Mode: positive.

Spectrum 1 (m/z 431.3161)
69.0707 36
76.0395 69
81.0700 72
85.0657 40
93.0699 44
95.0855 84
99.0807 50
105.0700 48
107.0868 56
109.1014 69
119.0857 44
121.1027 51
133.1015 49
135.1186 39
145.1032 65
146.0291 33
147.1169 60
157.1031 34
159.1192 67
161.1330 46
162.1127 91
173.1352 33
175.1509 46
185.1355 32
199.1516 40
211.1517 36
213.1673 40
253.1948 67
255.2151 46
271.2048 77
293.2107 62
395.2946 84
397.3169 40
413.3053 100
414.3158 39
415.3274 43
The ion is C27H43O4+. Retention time: 220 s.

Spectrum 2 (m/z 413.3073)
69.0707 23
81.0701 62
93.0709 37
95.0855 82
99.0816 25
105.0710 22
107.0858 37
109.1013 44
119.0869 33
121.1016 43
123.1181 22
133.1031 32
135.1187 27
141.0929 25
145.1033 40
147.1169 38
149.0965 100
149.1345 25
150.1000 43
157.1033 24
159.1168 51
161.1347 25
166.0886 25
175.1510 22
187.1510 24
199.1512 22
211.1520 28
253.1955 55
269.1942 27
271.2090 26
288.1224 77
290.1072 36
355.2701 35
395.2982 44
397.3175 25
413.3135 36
The ion is C27H41O3+. A better scan would help confirm this. Retention time: 220 s.

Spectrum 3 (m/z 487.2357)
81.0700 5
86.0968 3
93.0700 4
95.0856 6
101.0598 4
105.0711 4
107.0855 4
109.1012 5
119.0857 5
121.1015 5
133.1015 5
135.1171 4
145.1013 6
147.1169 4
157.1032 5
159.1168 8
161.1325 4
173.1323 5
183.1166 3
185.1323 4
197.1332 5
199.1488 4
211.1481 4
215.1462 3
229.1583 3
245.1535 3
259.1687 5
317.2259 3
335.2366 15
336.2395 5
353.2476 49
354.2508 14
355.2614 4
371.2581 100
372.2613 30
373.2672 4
Best ion formula, uncertain: C24H39O8S+. A better scan would help confirm this. Retention time: 221 s.

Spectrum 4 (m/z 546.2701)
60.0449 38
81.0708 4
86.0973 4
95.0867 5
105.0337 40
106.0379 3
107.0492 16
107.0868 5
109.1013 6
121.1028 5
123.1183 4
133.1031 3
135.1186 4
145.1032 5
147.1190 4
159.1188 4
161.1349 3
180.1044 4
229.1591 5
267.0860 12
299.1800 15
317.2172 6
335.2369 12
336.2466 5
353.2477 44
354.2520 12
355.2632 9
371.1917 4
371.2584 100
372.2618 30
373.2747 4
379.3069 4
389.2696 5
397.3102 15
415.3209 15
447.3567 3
Best ion formula, uncertain: C26H44NO9S+. Retention time: 222 s.
Peaks: 81.0708 = C6H9+; 105.0337 = C7H5O+; 107.0492 = C7H7O+; 109.1013 = C8H13+; 180.1044 = C7H18NO2S+; 229.1591 = C16H21O+; 267.0860 = C13H15O6+; 299.1800 = C23H23+; 335.2369 = C24H31O+; 353.2477 = C24H33O2+; 355.2632 = C24H35O2+; 371.2584 = C24H35O3+; 373.2747 = C24H37O3+

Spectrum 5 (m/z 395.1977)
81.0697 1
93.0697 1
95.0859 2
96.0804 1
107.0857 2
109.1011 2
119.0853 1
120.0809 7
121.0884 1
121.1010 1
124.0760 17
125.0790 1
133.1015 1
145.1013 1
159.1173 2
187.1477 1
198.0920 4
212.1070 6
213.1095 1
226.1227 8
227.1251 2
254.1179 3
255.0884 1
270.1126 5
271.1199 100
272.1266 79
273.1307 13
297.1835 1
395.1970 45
Best ion formula, uncertain: C23H27N2O4+. Retention time: 223 s.
Peaks: 120.0809 = C8H10N+; 124.0760 = C7H10NO+; 198.0920 = C13H12NO+; 212.1070 = C14H14NO+; 226.1227 = C15H16NO+; 270.1126 = C16H16NO3+; 271.1199 = C16H17NO3+•; 272.1266 = C16H18NO3+; 395.1970 = precursor

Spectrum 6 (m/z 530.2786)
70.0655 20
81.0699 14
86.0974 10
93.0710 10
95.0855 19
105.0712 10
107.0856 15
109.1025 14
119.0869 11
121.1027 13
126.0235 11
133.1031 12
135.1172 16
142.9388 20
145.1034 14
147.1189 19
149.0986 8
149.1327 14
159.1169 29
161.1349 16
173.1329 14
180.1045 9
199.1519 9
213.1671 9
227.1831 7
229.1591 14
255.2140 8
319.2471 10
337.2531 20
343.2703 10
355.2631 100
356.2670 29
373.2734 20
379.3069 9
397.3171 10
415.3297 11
Best ion formula, uncertain: C22H44NO13+. This spectrum alone may not be enough to confirm it. Retention time: 223 s.

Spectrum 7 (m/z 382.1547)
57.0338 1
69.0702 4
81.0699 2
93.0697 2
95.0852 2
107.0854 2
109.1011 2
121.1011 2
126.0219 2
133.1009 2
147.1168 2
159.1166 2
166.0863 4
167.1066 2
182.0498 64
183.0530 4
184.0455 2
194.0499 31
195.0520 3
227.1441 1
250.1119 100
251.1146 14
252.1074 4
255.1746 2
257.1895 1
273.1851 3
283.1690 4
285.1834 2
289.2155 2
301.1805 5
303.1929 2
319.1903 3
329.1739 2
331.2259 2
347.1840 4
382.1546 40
Likely CSc1nc(NCC=C(C)C)c2ncn(C3OC(CO)C(O)C3O)c2n1 (C16H23N5O4S, [M+H]+). Likely class: Purine nucleosides. Retention time: 224 s.
Candidates for C16H23N5O4S [M+H]+, with the chance of each: CSc1nc(NCC=C(C)C)c2ncn(C3OC(CO)C(O)C3O)c2n1, p=0.74; not listed, p=0.26
Peaks: 182.0498 = C6H8N5S+; 194.0499 = C7H8N5S+; 250.1119 = C11H16N5S+; 382.1546 = precursor

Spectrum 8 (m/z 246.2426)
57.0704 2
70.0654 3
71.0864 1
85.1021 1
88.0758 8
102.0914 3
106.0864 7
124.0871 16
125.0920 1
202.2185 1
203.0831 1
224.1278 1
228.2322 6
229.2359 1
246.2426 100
The ion is C14H32NO2+. Likely class: Fatty Acyls. Retention time: 224 s.
Peaks: 57.0704 = C4H9+; 71.0864 = C5H11+; 85.1021 = C6H13+; 228.2322 = C14H30NO+ loss of H2O; 246.2426 = precursor

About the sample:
Organism: Mus musculus
MS platform: Q-Exactive
Preparation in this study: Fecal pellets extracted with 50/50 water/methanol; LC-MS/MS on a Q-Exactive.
Medium: high-fat diet
Setting: On counter
Treatment: room air control
Extract: 50/50 water/methanol
Cage: 3
Genotype: LDLR knockout
Latitude and longitude as deposited: 32.84 N, 117.26 W
Dose: 8 weeks
Material: feces
Time: collection 10
Data set: Mouse Fecal Metabolites
Tags: Mouse, Fecal, Feces
Accession: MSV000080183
